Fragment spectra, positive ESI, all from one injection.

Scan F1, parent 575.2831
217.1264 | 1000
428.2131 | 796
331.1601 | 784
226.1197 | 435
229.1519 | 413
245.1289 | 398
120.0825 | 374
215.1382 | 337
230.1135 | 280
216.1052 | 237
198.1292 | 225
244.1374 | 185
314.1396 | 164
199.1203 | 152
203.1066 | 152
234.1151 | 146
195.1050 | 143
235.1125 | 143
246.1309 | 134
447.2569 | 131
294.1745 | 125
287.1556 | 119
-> The ion is C27H39N6O8+. Class: Polypeptides. A better scan would help confirm this. Confidence 0.95. It comes off at 2.1 min.
Peak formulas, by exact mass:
  245.1289: C14H17N2O2+
  230.1135: C9H16N3O4+
  229.1519: C11H21N2O3+
  226.1197: C10H16N3O3+
  215.1382: C10H19N2O3+
  203.1066: C13H15O2+
  198.1292: C14H16N+
  120.0825: C8H10N+

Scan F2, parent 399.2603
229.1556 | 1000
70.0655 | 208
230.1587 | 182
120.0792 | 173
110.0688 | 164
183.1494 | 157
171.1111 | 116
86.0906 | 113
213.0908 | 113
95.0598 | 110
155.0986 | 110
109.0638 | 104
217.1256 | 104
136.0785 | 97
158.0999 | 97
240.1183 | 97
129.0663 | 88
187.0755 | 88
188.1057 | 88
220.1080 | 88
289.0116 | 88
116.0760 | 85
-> Ion C19H35N4O5+, likely [M+H]+ of C19H34N4O5; structure open. A better scan would help confirm this. Confidence 0.70. It comes off at 2.3 min.
Ranked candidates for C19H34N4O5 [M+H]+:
  CCC(C)C(NC(=O)C1CCCN1C(=O)C(NC(=O)C(C)N)C(C)C)C(=O)O (0.16)
  something else (0.84)
Peak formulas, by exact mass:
  229.1556: C11H21N2O3+
  213.0908: C14H13O2+
  187.0755: C12H11O2+
  183.1494: C10H19N2O+
  171.1111: C8H15N2O2+
  129.0663: C5H9N2O2+
  120.0792: C8H10N+
  109.0638: C7H9O+
  95.0598: C5H7N2+
  70.0655: C4H8N+

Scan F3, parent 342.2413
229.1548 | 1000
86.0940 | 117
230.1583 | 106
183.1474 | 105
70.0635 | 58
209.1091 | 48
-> Ion formula probably C17H32N3O4+. A better scan would help confirm this. Confidence 0.85. It comes off at 2.4 min.
Ranked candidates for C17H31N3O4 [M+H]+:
  diprotin A, CCC(C)C(N)C(=O)N1CCCC1C(=O)NC(C(=O)O)C(C)CC (0.14)
  CCC(C)C(N)C(=O)N1CCC(C(=O)NC(C(=O)O)C(C)C)CC1 (0.04)
  CC(C)CC(N)C(=O)N1CCC(C(=O)NC(C(=O)O)C(C)C)CC1 (0.03)
  something else (0.79)
Peak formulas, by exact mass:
  229.1548: C11H21N2O3+
  183.1474: C10H19N2O+
  70.0635: C4H8N+

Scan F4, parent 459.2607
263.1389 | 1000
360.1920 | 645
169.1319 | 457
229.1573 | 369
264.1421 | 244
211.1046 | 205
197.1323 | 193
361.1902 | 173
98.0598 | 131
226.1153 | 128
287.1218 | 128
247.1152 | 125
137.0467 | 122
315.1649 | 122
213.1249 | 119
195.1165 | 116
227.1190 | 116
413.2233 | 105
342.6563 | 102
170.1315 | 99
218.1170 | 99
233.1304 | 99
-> Ion C24H35N4O5+, likely [M+H]+ of C24H34N4O5; structure open. A better scan would help confirm this. Confidence 0.74. It comes off at 2.4 min.
Ranked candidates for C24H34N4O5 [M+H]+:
  CC(C)C(N)C(=O)N1CCCC1C(=O)N1CCCC1C(=O)NC(Cc1ccccc1)C(=O)O (in silico) (0.08)
  CC(C)C(NC(=O)C1CCCN1)C(=O)N1CCCC1C(=O)NC(Cc1ccccc1)C(=O)O (in silico) (0.03)
  something else (0.89)
Peak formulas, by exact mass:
  360.1920: C19H26N3O4+ loss of C5H9NO
  315.1649: C13H23N4O5+
  263.1389: C14H19N2O3+
  227.1190: C14H15N2O+
  218.1170: C13H16NO2+
  211.1046: C5H15N4O5+
  197.1323: C15H17+
  195.1165: C15H15+
  169.1319: C9H17N2O+
  137.0467: C5H5N4O+
  98.0598: C5H8NO+

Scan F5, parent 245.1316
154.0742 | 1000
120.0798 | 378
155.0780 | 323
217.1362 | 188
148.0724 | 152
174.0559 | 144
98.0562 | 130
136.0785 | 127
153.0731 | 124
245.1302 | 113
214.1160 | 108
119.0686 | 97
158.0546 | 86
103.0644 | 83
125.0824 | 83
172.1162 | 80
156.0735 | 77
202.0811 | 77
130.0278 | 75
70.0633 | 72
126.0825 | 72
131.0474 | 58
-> [M+H]+ of C14H16N2O2; probably cyclo(L-Phe-D-Pro), O=C1NC(Cc2ccccc2)C(=O)N2CCCC12 or a near isomer. A better scan would help confirm this. Confidence 0.72. It comes off at 2.5 min.
Ranked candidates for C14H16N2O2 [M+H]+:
  cyclo(L-Phe-D-Pro), O=C1NC(Cc2ccccc2)C(=O)N2CCCC12 (0.42)
  something else (0.58)
Peak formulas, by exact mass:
  245.1302: C14H17N2O2+ (precursor)
  174.0559: C10H8NO2+ loss of C4H9N
  131.0474: C9H7O+
  120.0798: C8H10N+
  70.0633: C4H8N+

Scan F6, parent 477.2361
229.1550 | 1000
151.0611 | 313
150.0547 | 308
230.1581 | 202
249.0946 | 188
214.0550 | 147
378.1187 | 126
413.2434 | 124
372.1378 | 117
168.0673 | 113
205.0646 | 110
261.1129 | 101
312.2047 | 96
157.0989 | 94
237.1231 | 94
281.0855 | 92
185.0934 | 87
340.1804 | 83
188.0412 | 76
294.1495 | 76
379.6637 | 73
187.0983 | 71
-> Ion C20H37N4O7S+, likely [M+H]+ of C20H36N4O7S; structure open. A better scan would help confirm this. Confidence 0.79. It comes off at 2.0 min.
Ranked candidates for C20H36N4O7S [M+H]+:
  CCC(C)C(NC(=O)C1CCCN1C(=O)C(CCS(C)=O)NC(=O)C(N)C(C)O)C(=O)O (in silico) (0.07)
  CC(C)CC(NC(=O)C1CCCN1C(=O)C(CCS(C)=O)NC(=O)C(N)C(C)O)C(=O)O (in silico) (0.03)
  something else (0.90)
Peak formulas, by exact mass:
  340.1804: C14H30NO6S+
  237.1231: C12H17N2O3+
  229.1550: C11H21N2O3+
  214.0550: C9H12NO3S+
  185.0934: C8H13N2O3+
  157.0989: C7H13N2O2+
  150.0547: C8H8NO2+

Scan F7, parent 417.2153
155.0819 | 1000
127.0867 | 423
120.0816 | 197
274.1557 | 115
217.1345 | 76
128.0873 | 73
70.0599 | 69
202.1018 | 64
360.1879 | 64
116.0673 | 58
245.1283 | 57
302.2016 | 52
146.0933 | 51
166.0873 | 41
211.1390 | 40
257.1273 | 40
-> Ion formula probably C21H29N4O5+. Confidence 0.58. It comes off at 2.4 min.
Ranked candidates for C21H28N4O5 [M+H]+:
  NC(Cc1ccccc1)C(=O)N1CCCC1C(=O)NCC(=O)N1CCCC1C(=O)O (0.14)
  NCC(=O)N1CCCC1C(=O)NC(Cc1ccccc1)C(=O)N1CCCC1C(=O)O (in silico) (0.06)
  CC=C(NC(=O)C(C)N)C(=O)NC(Cc1ccccc1)C(=O)N1CCCC1C(=O)O (in silico) (0.03)
  something else (0.77)
Peak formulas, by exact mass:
  360.1879: C19H26N3O4+ loss of C2H3NO
  245.1283: C14H17N2O2+
  217.1345: C13H17N2O+
  211.1390: C6H19N4O4+
  166.0873: C9H12NO2+
  155.0819: C7H11N2O2+
  146.0933: C5H12N3O2+
  127.0867: C6H11N2O+
  120.0816: C8H10N+

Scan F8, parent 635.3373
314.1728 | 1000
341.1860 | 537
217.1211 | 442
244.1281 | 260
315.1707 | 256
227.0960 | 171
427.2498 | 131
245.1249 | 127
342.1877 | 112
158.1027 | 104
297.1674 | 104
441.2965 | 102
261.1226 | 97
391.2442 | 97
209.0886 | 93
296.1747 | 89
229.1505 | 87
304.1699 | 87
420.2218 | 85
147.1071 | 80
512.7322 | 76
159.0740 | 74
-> Ion formula probably C30H47N6O9+. A better scan would help confirm this. Confidence 0.72. It comes off at 2.4 min.
Peak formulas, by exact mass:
  304.1699: C21H22NO+
  261.1226: C14H17N2O3+
  245.1249: C9H17N4O4+
  244.1281: C10H18N3O4+
  227.0960: C5H15N4O6+
  209.0886: C5H13N4O5+
  158.1027: C5H12N5O+

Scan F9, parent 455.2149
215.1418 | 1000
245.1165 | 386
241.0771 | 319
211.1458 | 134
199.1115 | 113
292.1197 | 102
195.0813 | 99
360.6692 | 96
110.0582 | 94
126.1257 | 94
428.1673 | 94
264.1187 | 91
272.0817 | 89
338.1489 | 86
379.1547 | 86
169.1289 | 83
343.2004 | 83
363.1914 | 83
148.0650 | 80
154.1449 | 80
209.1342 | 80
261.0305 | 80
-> Ion C20H31N4O8+, likely [M+H]+ of C20H30N4O8; structure open. Class: Polypeptides. A better scan would help confirm this. Confidence 0.89. It comes off at 2.1 min.
Ranked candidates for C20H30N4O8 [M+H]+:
  CC(C)C(NC(=O)C1CCCN1C(=O)C(CCC(=O)O)NC(=O)C1CCC(=O)N1)C(=O)O (in silico) (0.18)
  something else (0.82)
Peak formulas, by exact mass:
  343.2004: C15H27N4O5+
  338.1489: C19H20N3O3+
  292.1197: C15H18NO5+
  264.1187: C9H18N3O6+
  245.1165: C15H17O3+
  215.1418: C15H19O+
  209.1342: C16H17+
  199.1115: C14H15O+
  195.0813: C14H11O+

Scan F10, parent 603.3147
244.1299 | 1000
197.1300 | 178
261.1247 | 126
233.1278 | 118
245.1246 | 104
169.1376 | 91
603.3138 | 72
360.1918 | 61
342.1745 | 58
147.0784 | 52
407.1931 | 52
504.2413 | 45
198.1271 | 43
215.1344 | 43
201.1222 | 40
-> Ion formula probably C29H43N6O8+. Confidence 0.58. It comes off at 2.1 min.
Ranked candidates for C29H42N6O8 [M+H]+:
  CC(C)C(N)C(=O)N1CCCC1C(=O)NC(Cc1ccc(O)cc1)C(=O)N1CCCC1C(=O)NC(CCC(N)=O)C(=O)O (0.39)
  something else (0.61)
Peak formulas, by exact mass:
  603.3138: C29H43N6O8+ (precursor)
  504.2413: C24H34N5O7+ loss of C5H9NO
  245.1246: C9H17N4O4+
  244.1299: C10H18N3O4+
  233.1278: C13H17N2O2+
  201.1222: C9H17N2O3+
  198.1271: C14H16N+
  197.1300: C10H17N2O2+

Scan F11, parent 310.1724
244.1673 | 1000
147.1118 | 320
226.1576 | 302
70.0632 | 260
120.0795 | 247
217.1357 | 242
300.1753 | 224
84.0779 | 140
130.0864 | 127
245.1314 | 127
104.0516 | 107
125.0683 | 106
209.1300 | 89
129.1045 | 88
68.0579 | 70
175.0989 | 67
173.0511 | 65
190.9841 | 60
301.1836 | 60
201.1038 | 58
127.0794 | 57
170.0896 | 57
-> Ion formula probably C19H21FN3+. A better scan would help confirm this. Much of the strong signal is not assigned to this ion. It comes off at 2.4 min.

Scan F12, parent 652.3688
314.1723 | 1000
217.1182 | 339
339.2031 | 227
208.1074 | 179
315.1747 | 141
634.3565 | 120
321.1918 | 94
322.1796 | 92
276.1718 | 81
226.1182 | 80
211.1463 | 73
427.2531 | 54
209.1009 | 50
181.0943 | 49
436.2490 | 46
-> Ion C30H50N7O9+, likely [M+H]+ of C30H49N7O9; structure open. Class: Polypeptides. Confidence 0.88. It comes off at 2.1 min.
Ranked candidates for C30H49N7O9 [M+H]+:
  CC(C)CC(NC(=O)C1CCCN1C(=O)C(N)CCC(N)=O)C(=O)N1CCCC1C(=O)N1CCCC1C(=O)NC(C(=O)O)C(C)O (in silico) (0.13)
  something else (0.87)
Peak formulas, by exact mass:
  634.3565: C30H48N7O8+ loss of H2O
  226.1182: C10H16N3O3+
  208.1074: C10H14N3O2+

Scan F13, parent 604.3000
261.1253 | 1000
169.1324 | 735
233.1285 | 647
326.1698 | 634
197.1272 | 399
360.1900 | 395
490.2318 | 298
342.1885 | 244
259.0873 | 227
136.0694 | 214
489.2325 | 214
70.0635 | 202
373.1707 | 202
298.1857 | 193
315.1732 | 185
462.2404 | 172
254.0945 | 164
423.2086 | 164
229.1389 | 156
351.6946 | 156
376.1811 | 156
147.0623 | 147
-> Ion C29H42N5O9+, likely [M+H]+ of C29H41N5O9; structure open. Confidence 0.74. It comes off at 2.4 min.
Ranked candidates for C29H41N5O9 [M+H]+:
  beta-casochemotide-1, CC(C)C(NC(=O)C1CCCN1C(=O)C(N)Cc1ccc(O)cc1)C(=O)NC(CCC(=O)O)C(=O)N1CCCC1C(=O)O (0.39)
  CC(C)C(NC(=O)C1CCCN1)C(=O)N1CCCC1C(=O)NC(Cc1ccc(O)cc1)C(=O)NC(CCC(=O)O)C(=O)O (in silico) (0.03)
  something else (0.58)
Peak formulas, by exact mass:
  489.2325: C24H33N4O7+
  376.1811: C14H26N5O7+
  373.1707: C15H25N4O7+
  233.1285: C13H17N2O2+
  197.1272: C10H17N2O2+
  169.1324: C9H17N2O+
  70.0635: C4H8N+

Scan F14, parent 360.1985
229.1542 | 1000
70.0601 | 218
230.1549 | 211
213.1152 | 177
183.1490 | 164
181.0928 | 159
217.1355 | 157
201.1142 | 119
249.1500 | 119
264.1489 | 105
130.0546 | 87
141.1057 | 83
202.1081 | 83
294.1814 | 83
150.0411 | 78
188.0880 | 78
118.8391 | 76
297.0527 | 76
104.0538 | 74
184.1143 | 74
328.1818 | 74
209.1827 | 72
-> Ion formula probably C16H30N3O4S+. A better scan would help confirm this. Confidence 0.69. It comes off at 2.4 min.
Ranked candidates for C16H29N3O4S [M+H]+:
  Met-Pro-Ile, CCC(C)C(NC(=O)C1CCCN1C(=O)C(N)CCSC)C(=O)O (0.25)
  Met-Pro-Leu, CSCCC(N)C(=O)N1CCCC1C(=O)NC(CC(C)C)C(=O)O (0.06)
  CSCCC(N)C(=O)N1CCC(C(=O)NC(C(=O)O)C(C)C)CC1 (0.03)
  something else (0.66)
Peak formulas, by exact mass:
  229.1542: C11H21N2O3+
  202.1081: C9H16NO4+
  184.1143: C10H18NS+
  183.1490: C10H19N2O+
  104.0538: C4H10NS+

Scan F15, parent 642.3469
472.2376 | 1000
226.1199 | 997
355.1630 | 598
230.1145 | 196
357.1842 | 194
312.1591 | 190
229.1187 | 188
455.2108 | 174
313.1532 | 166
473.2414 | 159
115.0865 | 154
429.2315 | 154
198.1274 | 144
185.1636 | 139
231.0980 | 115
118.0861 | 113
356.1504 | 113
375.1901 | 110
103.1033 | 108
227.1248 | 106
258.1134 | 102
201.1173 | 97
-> Ion formula probably C28H48N7O10+. A better scan would help confirm this. Confidence 0.79. It comes off at 2.4 min.
Peak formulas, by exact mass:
  356.1504: C9H22N7O8+
  198.1274: C14H16N+
  185.1636: C10H21N2O+
  118.0861: C5H12NO2+
  115.0865: C5H11N2O+

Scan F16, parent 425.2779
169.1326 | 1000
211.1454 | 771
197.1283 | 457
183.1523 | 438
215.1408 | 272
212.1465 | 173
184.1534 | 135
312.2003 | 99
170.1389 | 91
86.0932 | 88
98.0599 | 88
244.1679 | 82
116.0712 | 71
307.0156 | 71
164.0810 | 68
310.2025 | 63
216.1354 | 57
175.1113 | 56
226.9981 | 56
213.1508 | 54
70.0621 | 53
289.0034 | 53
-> Ion C21H37N4O5+, likely [M+H]+ of C21H36N4O5; structure open. A better scan would help confirm this. Confidence 0.89. It comes off at 2.5 min.
Ranked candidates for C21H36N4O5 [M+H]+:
  CC(C)CC(N)C(=O)N1CCCC1C(=O)NC(C(=O)N1CCCC1C(=O)O)C(C)C (in silico) (0.12)
  CCC(C)C(N)C(=O)N1CCCC1C(=O)NC(C(=O)N1CCCC1C(=O)O)C(C)C (in silico) (0.04)
  something else (0.84)
Peak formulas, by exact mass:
  310.2025: C17H28NO4+
  216.1354: C9H18N3O3+
  211.1454: C11H19N2O2+
  197.1283: C10H17N2O2+
  175.1113: C12H15O+
  169.1326: C9H17N2O+
  164.0810: C8H10N3O+
  116.0712: C5H10NO2+
  98.0599: C5H8NO+

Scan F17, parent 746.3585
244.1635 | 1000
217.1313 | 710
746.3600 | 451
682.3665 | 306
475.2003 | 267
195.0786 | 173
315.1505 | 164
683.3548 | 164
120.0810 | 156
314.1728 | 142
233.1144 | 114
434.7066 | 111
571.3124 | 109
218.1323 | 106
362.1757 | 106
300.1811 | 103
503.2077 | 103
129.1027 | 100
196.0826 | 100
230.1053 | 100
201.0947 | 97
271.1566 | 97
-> Ion formula probably C35H52N7O9S+. A better scan would help confirm this. Confidence 0.73. It comes off at 2.3 min.
Ranked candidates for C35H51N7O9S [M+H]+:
  CS(=O)CCC(NC(=O)C1CCC(=O)N1)C(=O)N1CCCC1C(=O)NC(Cc1ccccc1)C(=O)N1CCCC1C(=O)NC(CCCCN)C(=O)O (in silico) (0.14)
  something else (0.86)
Peak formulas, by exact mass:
  746.3600: C35H52N7O9S+ (precursor)
  244.1635: C11H22N3O3+
  129.1027: C6H13N2O+
  120.0810: C8H10N+

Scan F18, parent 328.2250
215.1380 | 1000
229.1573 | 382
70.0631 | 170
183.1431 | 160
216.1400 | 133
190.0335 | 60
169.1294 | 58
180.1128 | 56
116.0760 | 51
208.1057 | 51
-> Ion formula probably C16H30N3O4+. A better scan would help confirm this. Confidence 0.82. It comes off at 2.2 min.
Ranked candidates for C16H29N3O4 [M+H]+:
  Ile-Pro-Val, CCC(C)C(N)C(=O)N1CCCC1C(=O)NC(C(=O)O)C(C)C (0.14)
  CCC(C)C(NC(=O)C1CCCN1C(=O)C(N)C(C)C)C(=O)O (0.08)
  Diprotin B, CC(C)CC(NC(=O)C1CCCN1C(=O)C(N)C(C)C)C(=O)O (0.04)
  Leu-Pro-Val, CC(C)CC(N)C(=O)N1CCCC1C(=O)NC(C(=O)O)C(C)C (0.04)
  something else (0.70)
Peak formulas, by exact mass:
  215.1380: C10H19N2O3+
  180.1128: C9H14N3O+

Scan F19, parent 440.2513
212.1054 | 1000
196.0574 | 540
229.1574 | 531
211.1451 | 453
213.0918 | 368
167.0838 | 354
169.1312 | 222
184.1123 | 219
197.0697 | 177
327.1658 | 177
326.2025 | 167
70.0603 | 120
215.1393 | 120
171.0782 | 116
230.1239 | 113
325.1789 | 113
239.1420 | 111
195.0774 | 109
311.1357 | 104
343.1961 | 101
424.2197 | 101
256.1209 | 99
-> Ion C20H34N5O6+, likely [M+H]+ of C20H33N5O6; structure open. A better scan would help confirm this. Confidence 0.90. It comes off at 2.1 min.
Ranked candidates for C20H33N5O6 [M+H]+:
  CCC(C)C(N)C(=O)N1CCCC1C(=O)NC(CC(N)=O)C(=O)N1CCCC1C(=O)O (in silico) (0.05)
  CC(C)CC(N)C(=O)N1CCCC1C(=O)NC(CC(N)=O)C(=O)N1CCCC1C(=O)O (in silico) (0.05)
  something else (0.90)
Peak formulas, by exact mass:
  424.2197: C19H30N5O6+ loss of CH4
  343.1961: C15H27N4O5+ loss of C5H7NO
  327.1658: C14H23N4O5+
  326.2025: C11H28N5O6+
  256.1209: C12H18NO5+
  239.1420: C17H19O+
  230.1239: C8H16N5O3+
  229.1574: C16H21O+
  215.1393: C10H19N2O3+
  213.0918: C14H13O2+
  211.1451: C11H19N2O2+
  197.0697: C12H9N2O+
  196.0574: C4H10N3O6+
  195.0774: C9H11N2O3+
  184.1123: C13H14N+
  171.0782: C7H11N2O3+
  167.0838: C13H11+

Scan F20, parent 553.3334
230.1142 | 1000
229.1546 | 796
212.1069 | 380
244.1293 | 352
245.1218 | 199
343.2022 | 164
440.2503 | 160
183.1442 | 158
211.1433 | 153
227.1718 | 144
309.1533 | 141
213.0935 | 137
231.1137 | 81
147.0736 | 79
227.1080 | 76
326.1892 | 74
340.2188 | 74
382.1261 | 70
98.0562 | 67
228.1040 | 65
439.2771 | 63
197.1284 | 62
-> Ion C26H45N6O7+, likely [M+H]+ of C26H44N6O7; structure open. A better scan would help confirm this. Confidence 0.83. It comes off at 2.4 min.
Ranked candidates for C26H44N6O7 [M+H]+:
  CC(C)CC(N)C(=O)N1CCCC1C(=O)NC(C(=O)N1CCCC1C(=O)NC(CCC(N)=O)C(=O)O)C(C)C (0.30)
  CCC(C)C(N)C(=O)N1CCCC1C(=O)NC(C(=O)N1CCCC1C(=O)NC(CCC(N)=O)C(=O)O)C(C)C (in silico) (0.06)
  something else (0.64)
Peak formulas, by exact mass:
  340.2188: C12H30N5O6+
  326.1892: C12H28N3O7+
  244.1293: C10H18N3O4+
  231.1137: C13H15N2O2+
  230.1142: C9H16N3O4+
  229.1546: C11H21N2O3+
  228.1040: C14H14NO2+
  212.1069: C14H14NO+
  211.1433: C11H19N2O2+
  197.1284: C10H17N2O2+

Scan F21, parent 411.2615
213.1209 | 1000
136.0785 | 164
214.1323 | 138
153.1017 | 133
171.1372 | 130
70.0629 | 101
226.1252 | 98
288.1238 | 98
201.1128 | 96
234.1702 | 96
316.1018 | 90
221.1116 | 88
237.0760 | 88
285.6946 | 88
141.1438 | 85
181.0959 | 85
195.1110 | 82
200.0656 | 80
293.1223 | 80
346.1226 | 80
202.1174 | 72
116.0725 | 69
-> [M+H]+ of C20H34N4O5; a weak lead is CC(C)C(N)C(=O)NC(C(=O)N1CCCC1C(=O)N1CCCC1C(=O)O)C(C)C or something close to it. A better scan would help confirm this. Confidence 0.61. It comes off at 2.2 min.
Ranked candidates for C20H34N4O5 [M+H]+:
  CC(C)C(N)C(=O)NC(C(=O)N1CCCC1C(=O)N1CCCC1C(=O)O)C(C)C (0.61)
  something else (0.39)
Peak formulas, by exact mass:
  237.0760: C12H13O5+
  234.1702: C11H24NO4+
  226.1252: C15H16NO+
  221.1116: C8H17N2O5+
  214.1323: C13H16N3+
  202.1174: C8H16N3O3+
  200.0656: C7H10N3O4+
  181.0959: C9H13N2O2+
  171.1372: C10H19O2+
  153.1017: C8H13N2O+

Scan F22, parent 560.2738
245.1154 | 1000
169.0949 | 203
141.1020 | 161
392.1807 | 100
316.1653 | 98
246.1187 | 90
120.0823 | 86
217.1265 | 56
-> [M+H]+ of C27H37N5O8; probably CC(N)C(=O)N1CCCC1C(=O)NC(Cc1ccccc1)C(=O)N1CCCC1C(=O)NC(CCC(=O)O)C(=O)O or a near isomer. Class: Polypeptides. Confidence 0.76. It comes off at 2.3 min.
Ranked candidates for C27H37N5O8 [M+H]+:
  CC(N)C(=O)N1CCCC1C(=O)NC(Cc1ccccc1)C(=O)N1CCCC1C(=O)NC(CCC(=O)O)C(=O)O (0.76)
  something else (0.24)
Peak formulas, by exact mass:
  316.1653: C17H22N3O3+
  141.1020: C7H13N2O+
  120.0823: C8H10N+

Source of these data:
Organism or sample type: Pseudomonas aeruginosa
Instrument: microTOF LC
Preparation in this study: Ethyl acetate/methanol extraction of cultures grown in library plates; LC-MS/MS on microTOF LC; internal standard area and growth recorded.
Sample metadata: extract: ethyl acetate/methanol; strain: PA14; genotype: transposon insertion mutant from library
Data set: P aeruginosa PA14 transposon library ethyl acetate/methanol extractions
